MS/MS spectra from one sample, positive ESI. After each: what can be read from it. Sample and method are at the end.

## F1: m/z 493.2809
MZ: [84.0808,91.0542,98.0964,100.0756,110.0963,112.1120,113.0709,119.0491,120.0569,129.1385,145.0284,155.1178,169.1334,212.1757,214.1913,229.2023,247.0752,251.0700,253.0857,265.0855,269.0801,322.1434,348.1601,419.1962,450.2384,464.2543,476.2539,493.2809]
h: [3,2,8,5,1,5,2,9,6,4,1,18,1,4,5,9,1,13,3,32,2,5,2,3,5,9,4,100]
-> [M+H]+ of C28H36N4O4; a weak lead is O=C1C2c3cc(ccc3OC2c2ccc(O)cc2)C2CC(O)=NCCCN1CCCCNCCCN2 or something close to it. Elutes at 2.2 min.
Chance of each structure for C28H36N4O4 [M+H]+: 0.35 O=C1C2c3cc(ccc3OC2c2ccc(O)cc2)C2CC(O)=NCCCN1CCCCNCCCN2; 0.12 O=C1CC2NCCCNCCCCN(CCCN1)C(=O)C=Cc1ccc(O)c(c1)Oc1ccc2cc1; 0.11 O=C1CC2NCCCNCCCCN(CCCN1)C(=O)C1c3c(cccc32)OC1c1ccc(O)cc1; 0.06 O=C1CC2NCCCCNCCCN(CCCN1)C(=O)C1c3cc2ccc3OC1c1ccc(O)cc1; 0.36 something else
Peak formulas, by exact mass: 493.2809 = C28H37N4O4+ (precursor); 476.2539 = C28H34N3O4+ (NH3 lost); 464.2543 = C27H34N3O4+ (CH3N lost); 450.2384 = C26H32N3O4+ (C2H5N lost); 419.1962 = C25H27N2O4+ (C3H10N2 lost); 348.1601 = C22H22NO3+ (C6H15N3O lost); 322.1434 = C20H20NO3+ (C8H17N3O lost); 269.0801 = C16H13O4+; 265.0855 = C17H13O3+; 253.0857 = C16H13O3+; 251.0700 = C16H11O3+; 229.2023 = C11H25N4O+; 214.1913 = C11H24N3O+; 212.1757 = C11H22N3O+; 155.1178 = C8H15N2O+; 129.1385 = C7H17N2+; 120.0569 = C8H8O+•; 119.0491 = C8H7O+; 113.0709 = C5H9N2O+; 112.1120 = C7H14N+; 110.0963 = C7H12N+; 100.0756 = C5H10NO+; 98.0964 = C6H12N+; 91.0542 = C7H7+; 84.0808 = C5H10N+

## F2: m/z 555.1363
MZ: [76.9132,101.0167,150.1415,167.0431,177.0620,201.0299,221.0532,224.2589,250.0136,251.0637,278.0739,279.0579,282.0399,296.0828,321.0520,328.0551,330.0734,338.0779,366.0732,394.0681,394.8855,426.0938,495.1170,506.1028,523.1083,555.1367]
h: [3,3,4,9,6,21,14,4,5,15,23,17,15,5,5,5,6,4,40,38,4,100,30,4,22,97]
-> Best ion formula, uncertain: C20H28N4NaO11S+. Class: Carboxylic acids and derivatives. Elutes at 1.7 min.
Peak formulas, by exact mass: 555.1367 = C20H28N4NaO11S+ (precursor); 523.1083 = C19H24N4NaO10S+ (CH4O lost); 426.0938 = C15H21N3NaO8S+ (C5H7NO3 lost); 328.0551 = C13H11N3NaO6+; 221.0532 = C8H10N2NaO4+; 177.0620 = C4H9N4O4+; 167.0431 = C5H8N2NaO3+

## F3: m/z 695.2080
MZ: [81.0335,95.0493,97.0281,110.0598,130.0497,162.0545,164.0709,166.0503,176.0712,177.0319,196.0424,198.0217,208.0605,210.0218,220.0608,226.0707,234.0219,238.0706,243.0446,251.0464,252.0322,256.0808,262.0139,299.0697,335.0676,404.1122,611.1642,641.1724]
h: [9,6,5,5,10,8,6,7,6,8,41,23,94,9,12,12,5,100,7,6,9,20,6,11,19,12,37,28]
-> Fragments with one fitting formula: 130.0497 C5H8NO3+, 95.0493 C6H7O+. Formula: undetermined. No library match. Elutes at 1.8 min.

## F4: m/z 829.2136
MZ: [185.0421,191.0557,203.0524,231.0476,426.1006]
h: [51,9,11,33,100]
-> Best ion formula, uncertain: C32H42N2NaO22+. Elutes at 2.1 min.
Peak formulas, by exact mass: 231.0476 = C7H12NaO7+; 203.0524 = C6H12NaO6+; 191.0557 = C7H11O6+; 185.0421 = C6H10NaO5+

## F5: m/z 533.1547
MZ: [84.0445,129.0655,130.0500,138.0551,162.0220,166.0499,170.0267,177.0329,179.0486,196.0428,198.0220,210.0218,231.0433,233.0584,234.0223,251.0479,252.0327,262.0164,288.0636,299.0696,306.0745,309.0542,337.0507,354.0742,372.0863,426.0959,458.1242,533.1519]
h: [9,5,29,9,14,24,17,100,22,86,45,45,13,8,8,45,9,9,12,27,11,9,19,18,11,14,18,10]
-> Ion C20H29N4O11S+, likely [M+H]+ of C20H28N4O11S; structure open. Class: Carboxylic acids and derivatives. Elutes at 1.8 min.
Peak formulas, by exact mass: 533.1519 = C20H29N4O11S+ (precursor); 458.1242 = C18H24N3O9S+ (C2H5NO2 lost); 426.0959 = C17H20N3O8S+ (C3H9NO3 lost); 372.0863 = C14H18N3O7S+ (C6H11NO4 lost); 354.0742 = C14H16N3O6S+ (C6H13NO5 lost); 309.0542 = C13H13N2O5S+; 299.0696 = C12H15N2O5S+; 288.0636 = C10H14N3O5S+; 252.0327 = C11H10NO4S+; 234.0223 = C11H8NO3S+; 210.0218 = C9H8NO3S+; 198.0220 = C8H8NO3S+; 196.0428 = C9H10NO2S+; 170.0267 = C7H8NO2S+; 166.0499 = C8H8NO3+; 162.0220 = C5H8NO3S+; 138.0551 = C7H8NO2+; 130.0500 = C5H8NO3+; 129.0655 = C5H9N2O2+; 84.0445 = C4H6NO+

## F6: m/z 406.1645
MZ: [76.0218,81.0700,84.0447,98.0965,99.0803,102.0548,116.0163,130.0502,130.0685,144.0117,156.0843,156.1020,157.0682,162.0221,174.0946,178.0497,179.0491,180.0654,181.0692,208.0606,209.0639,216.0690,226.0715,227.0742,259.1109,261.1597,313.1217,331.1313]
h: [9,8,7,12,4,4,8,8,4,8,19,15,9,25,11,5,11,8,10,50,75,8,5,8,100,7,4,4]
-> Best ion formula, uncertain: C16H28N3O7S+. Elutes at 1.9 min.
Chance of each structure for C16H27N3O7S [M+H]+: 0.26 CCCC(CC=O)SCC(NC(=O)CCC(N)C(=O)O)C(=O)NCC(=O)O; 0.74 something else
Peak formulas, by exact mass: 331.1313 = C14H23N2O5S+ (C2H5NO2 lost); 261.1597 = C15H21N2O2+ (CH7NO5S lost); 259.1109 = C11H19N2O3S+ (C5H9NO4 lost); 227.0742 = C11H15O3S+ (C5H13N3O4 lost); 226.0715 = C10H12NO5+ (C6H16N2O2S lost); 216.0690 = C9H14NO3S+ (C7H14N2O4 lost); 209.0639 = C11H13O2S+ (C5H15N3O5 lost); 208.0606 = C10H10NO4+ (C6H18N2O3S lost); 180.0654 = C9H10NO3+; 178.0497 = C9H8NO3+; 174.0946 = C8H16NOS+; 162.0221 = C5H8NO3S+; 157.0682 = C8H13OS+; 156.1020 = C8H14NO2+; 156.0843 = C8H14NS+; 144.0117 = C5H6NO2S+; 130.0685 = C6H12NS+; 130.0502 = C5H8NO3+; 116.0163 = C4H6NOS+; 102.0548 = C4H8NO2+; 98.0965 = C6H12N+; 84.0447 = C4H6NO+; 81.0700 = C6H9+; 76.0218 = C2H6NS+

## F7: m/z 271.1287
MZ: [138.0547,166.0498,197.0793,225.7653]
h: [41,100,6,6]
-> Ion C12H19N2O5+, likely [M+H]+ of C12H18N2O5; structure open. Elutes at 2.1 min.
Chance of each structure for C12H18N2O5 [M+H]+: 0.12 COc1ccc(CN(CCO)CCO)cc1[N+](=O)[O-]; 0.88 something else
Peak formulas, by exact mass: 166.0498 = C8H8NO3+ (C4H11NO2 lost); 138.0547 = C7H8NO2+ (C5H11NO3 lost)

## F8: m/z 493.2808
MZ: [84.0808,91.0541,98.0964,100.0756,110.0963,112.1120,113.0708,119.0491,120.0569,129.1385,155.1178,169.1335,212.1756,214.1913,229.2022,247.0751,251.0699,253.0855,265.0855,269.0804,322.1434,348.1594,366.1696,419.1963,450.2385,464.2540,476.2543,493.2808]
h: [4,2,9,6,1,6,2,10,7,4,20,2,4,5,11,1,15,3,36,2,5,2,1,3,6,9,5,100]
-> [M+H]+ of C28H36N4O4; a weak lead is O=C1C2c3cc(ccc3OC2c2ccc(O)cc2)C2CC(O)=NCCCN1CCCCNCCCN2 or something close to it. Elutes at 2.1 min.
Chance of each structure for C28H36N4O4 [M+H]+: 0.35 O=C1C2c3cc(ccc3OC2c2ccc(O)cc2)C2CC(O)=NCCCN1CCCCNCCCN2; 0.12 O=C1CC2NCCCNCCCCN(CCCN1)C(=O)C=Cc1ccc(O)c(c1)Oc1ccc2cc1; 0.11 O=C1CC2NCCCNCCCCN(CCCN1)C(=O)C1c3c(cccc32)OC1c1ccc(O)cc1; 0.06 O=C1CC2NCCCCNCCCN(CCCN1)C(=O)C1c3cc2ccc3OC1c1ccc(O)cc1; 0.36 something else
Peak formulas, by exact mass: 493.2808 = C28H37N4O4+ (precursor); 476.2543 = C28H34N3O4+ (NH3 lost); 464.2540 = C27H34N3O4+ (CH3N lost); 450.2385 = C26H32N3O4+ (C2H5N lost); 419.1963 = C25H27N2O4+ (C3H10N2 lost); 348.1594 = C22H22NO3+ (C6H15N3O lost); 322.1434 = C20H20NO3+ (C8H17N3O lost); 269.0804 = C16H13O4+; 265.0855 = C17H13O3+; 253.0855 = C16H13O3+; 251.0699 = C16H11O3+; 229.2022 = C11H25N4O+; 214.1913 = C11H24N3O+; 212.1756 = C11H22N3O+; 169.1335 = C9H17N2O+; 155.1178 = C8H15N2O+; 129.1385 = C7H17N2+; 120.0569 = C8H8O+•; 119.0491 = C8H7O+; 113.0708 = C5H9N2O+; 112.1120 = C7H14N+; 100.0756 = C5H10NO+; 98.0964 = C6H12N+; 91.0541 = C7H7+; 84.0808 = C5H10N+

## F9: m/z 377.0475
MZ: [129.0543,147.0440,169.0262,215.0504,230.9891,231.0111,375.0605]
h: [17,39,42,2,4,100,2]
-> Tentatively O=C(O)CC(O)(C(=O)O)C(OC(=O)C=Cc1ccc(O)cc1)C(=O)O (C15H14O10, [M+Na]+). Elutes at 1.8 min.
Chance of each structure for C15H14O10 [M+Na]+: 0.59 O=C(O)CC(O)(C(=O)O)C(OC(=O)C=Cc1ccc(O)cc1)C(=O)O; 0.41 something else
Peak formulas, by exact mass: 231.0111 = C6H8NaO8+ (C9H6O2 lost); 169.0262 = C9H6NaO2+; 147.0440 = C9H7O2+; 129.0543 = C6H9O3+

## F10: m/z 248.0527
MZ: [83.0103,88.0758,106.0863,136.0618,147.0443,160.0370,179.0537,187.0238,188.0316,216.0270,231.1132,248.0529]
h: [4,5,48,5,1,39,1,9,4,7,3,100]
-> Composition C10H11NNaO5+; not identified further. This ion alone may not settle the call. Elutes at 1.9 min.

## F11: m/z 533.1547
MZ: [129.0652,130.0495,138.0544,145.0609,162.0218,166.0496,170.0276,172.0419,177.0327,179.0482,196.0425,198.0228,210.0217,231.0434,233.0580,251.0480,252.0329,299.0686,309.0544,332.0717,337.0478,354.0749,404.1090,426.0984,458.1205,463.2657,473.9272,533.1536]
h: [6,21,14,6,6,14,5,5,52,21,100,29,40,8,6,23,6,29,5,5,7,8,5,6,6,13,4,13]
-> Ion C20H29N4O11S+, likely [M+H]+ of C20H28N4O11S; structure open. Elutes at 1.7 min.
Peak formulas, by exact mass: 533.1536 = C20H29N4O11S+ (precursor); 458.1205 = C18H24N3O9S+ (C2H5NO2 lost); 404.1090 = C18H18N3O8+ (C2H11NO3S lost); 354.0749 = C14H16N3O6S+ (C6H13NO5 lost); 337.0478 = C14H13N2O6S+ (C6H16N2O5 lost); 332.0717 = C11H14N3O9+; 309.0544 = C13H13N2O5S+; 299.0686 = C12H15N2O5S+; 252.0329 = C11H10NO4S+; 233.0580 = C8H13N2O4S+; 210.0217 = C9H8NO3S+; 198.0228 = C8H8NO3S+; 196.0425 = C9H10NO2S+; 172.0419 = C7H10NO2S+; 170.0276 = C7H8NO2S+; 166.0496 = C8H8NO3+; 162.0218 = C5H8NO3S+; 145.0609 = C5H9N2O3+; 138.0544 = C7H8NO2+; 130.0495 = C5H8NO3+; 129.0652 = C5H9N2O2+

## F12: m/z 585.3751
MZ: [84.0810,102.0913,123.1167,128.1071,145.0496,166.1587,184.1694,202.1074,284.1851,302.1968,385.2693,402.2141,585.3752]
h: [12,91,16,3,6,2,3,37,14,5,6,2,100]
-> Best ion formula, uncertain: C30H53N2O9+. Elutes at 1.9 min.
Chance of each structure for C30H52N2O9 [M+H]+: 0.10 CC1(C)CC(OC(=O)CCC(=O)OC2CC(C)(C)N(CCOC(=O)CCC(=O)O)C(C)(C)C2)CC(C)(C)N1CCO (in silico); 0.90 something else
Peak formulas, by exact mass: 585.3752 = C30H53N2O9+ (precursor); 385.2693 = C20H37N2O5+; 302.1968 = C15H28NO5+; 284.1851 = C15H26NO4+; 202.1074 = C9H16NO4+; 145.0496 = C6H9O4+; 123.1167 = C9H15+; 102.0913 = C5H12NO+; 84.0810 = C5H10N+

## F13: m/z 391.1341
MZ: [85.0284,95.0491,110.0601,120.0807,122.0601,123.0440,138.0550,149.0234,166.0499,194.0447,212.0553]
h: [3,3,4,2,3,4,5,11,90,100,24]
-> Likely DIMBOA + O-Hex, COc1ccc2c(c1)OC(OC1OC(CO)C(O)C(O)C1O)C(=O)N2O or a close isomer (C15H19NO10, [M+NH4]+). Elutes at 2.1 min.
Chance of each structure for C15H19NO10 [M+NH4]+: 0.90 DIMBOA + O-Hex, COc1ccc2c(c1)OC(OC1OC(CO)C(O)C(O)C1O)C(=O)N2O; 0.10 something else
Peak formulas, by exact mass: 212.0553 = C9H10NO5+ (C6H13NO5 lost); 194.0447 = C9H8NO4+ (C6H15NO6 lost); 166.0499 = C8H8NO3+; 149.0234 = C8H5O3+; 138.0550 = C7H8NO2+; 110.0601 = C6H8NO+

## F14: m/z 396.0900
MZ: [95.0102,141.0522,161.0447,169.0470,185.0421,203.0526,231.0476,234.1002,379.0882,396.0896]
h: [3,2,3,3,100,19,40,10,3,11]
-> Likely DIMBOA + O-Hex, COc1ccc2c(c1)OC(OC1OC(CO)C(O)C(O)C1O)C(=O)N2O or a close isomer (C15H19NO10, [M+Na]+). Elutes at 2.1 min.
Chance of each structure for C15H19NO10 [M+Na]+: 0.86 DIMBOA + O-Hex, COc1ccc2c(c1)OC(OC1OC(CO)C(O)C(O)C1O)C(=O)N2O; 0.14 something else
Peak formulas, by exact mass: 396.0896 = C15H19NNaO10+ (precursor); 231.0476 = C7H12NaO7+ (C8H7NO3 lost); 203.0526 = C6H12NaO6+ (C9H7NO4 lost); 185.0421 = C6H10NaO5+

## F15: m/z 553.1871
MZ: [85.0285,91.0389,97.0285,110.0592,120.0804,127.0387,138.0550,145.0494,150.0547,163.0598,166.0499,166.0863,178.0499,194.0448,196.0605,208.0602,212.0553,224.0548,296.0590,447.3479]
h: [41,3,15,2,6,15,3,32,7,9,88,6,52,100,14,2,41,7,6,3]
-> [M+NH4]+ of C21H29NO15; a weak lead is DIBOA dihexose, COc1ccc2c(c1)OC(OC1OC(CO)C(O)C(OC3OC(CO)C(O)C(O)C3O)C1O)C(=O)N2O or something close to it. Elutes at 2.0 min.
Chance of each structure for C21H29NO15 [M+NH4]+: 0.26 DIBOA dihexose, COc1ccc2c(c1)OC(OC1OC(CO)C(O)C(OC3OC(CO)C(O)C(O)C3O)C1O)C(=O)N2O; 0.13 COc1ccc2c(c1)OC(OC1OC(CO)C(O)C(O)C1O)C(=O)N2OC1OC(CO)C(O)C(O)C1O; 0.05 COc1ccc2c(c1)OC(OC1OC(COC3OC(CO)C(O)C(O)C3O)C(O)C(O)C1O)C(=O)N2O (in silico); 0.03 COc1ccc2c(c1)OC(OC1OC(CO)C(OC3OC(CO)C(O)C(O)C3O)C(O)C1O)C(=O)N2O (in silico); 0.03 DIMBOA + O-Hex-Hex, COc1ccc2c(c1)OC(OC1OC(CO)C(O)C(O)C1OC1OC(CO)C(O)C(O)C1O)C(=O)N2O (in silico); 0.50 something else
Peak formulas, by exact mass: 224.0548 = C10H10NO5+; 212.0553 = C9H10NO5+; 196.0605 = C9H10NO4+; 194.0448 = C9H8NO4+; 178.0499 = C9H8NO3+; 166.0863 = C9H12NO2+; 166.0499 = C8H8NO3+; 163.0598 = C6H11O5+; 150.0547 = C8H8NO2+; 145.0494 = C6H9O4+; 127.0387 = C6H7O3+; 120.0804 = C8H10N+; 97.0285 = C5H5O2+; 85.0285 = C4H5O2+

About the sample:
Organism: Zea mays, Bacillus subtilis
MS platform: Q-Exactive
Preparation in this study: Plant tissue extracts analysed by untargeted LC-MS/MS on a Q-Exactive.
This injection: time: time point T4; material: root
Dataset: Corn Time Laps II
